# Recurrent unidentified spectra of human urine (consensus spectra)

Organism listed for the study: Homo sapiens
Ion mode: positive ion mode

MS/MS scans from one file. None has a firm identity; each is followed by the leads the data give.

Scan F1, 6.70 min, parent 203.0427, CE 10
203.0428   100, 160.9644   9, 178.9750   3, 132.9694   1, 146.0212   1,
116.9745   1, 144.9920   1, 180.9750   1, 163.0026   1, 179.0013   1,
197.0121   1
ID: Reads as inorganic or metal-containing ion. (p = 0.65)

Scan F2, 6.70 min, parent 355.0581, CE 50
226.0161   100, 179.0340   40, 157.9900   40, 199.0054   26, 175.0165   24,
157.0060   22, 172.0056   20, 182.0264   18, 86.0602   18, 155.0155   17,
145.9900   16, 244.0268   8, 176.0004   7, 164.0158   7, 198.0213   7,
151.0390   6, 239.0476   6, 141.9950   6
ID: Best ion formula, uncertain: C12H16N2NaO7S+. A better scan would help confirm this. (p = 0.67).
Ranked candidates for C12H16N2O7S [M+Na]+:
COC(=O)Cc1cn(C2OC(CO)C(O)C2O)c(=S)[nH]c1=O, p=27%
other, p=73%
Fragment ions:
m/z 86.0602 C4H8NO+
m/z 141.9950 C5H4NO2S+
m/z 145.9900 C4H4NO3S+
m/z 151.0390 C8H7O3+
m/z 155.0155 C7H7O2S+
m/z 157.9900 C5H4NO3S+
m/z 164.0158 C8H6NOS+
m/z 172.0056 C6H6NO3S+
m/z 179.0340 C9H7O4+
m/z 182.0264 C8H8NO2S+
m/z 198.0213 C8H8NO3S+
m/z 199.0054 C8H7O4S+

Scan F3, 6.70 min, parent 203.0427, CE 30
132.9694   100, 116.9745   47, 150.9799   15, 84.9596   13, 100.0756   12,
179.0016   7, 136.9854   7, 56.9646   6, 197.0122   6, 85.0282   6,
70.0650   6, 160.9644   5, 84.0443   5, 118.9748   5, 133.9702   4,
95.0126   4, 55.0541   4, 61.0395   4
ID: By mass alone: 85.0282 C4H5O2+, 84.0443 C4H6NO+.
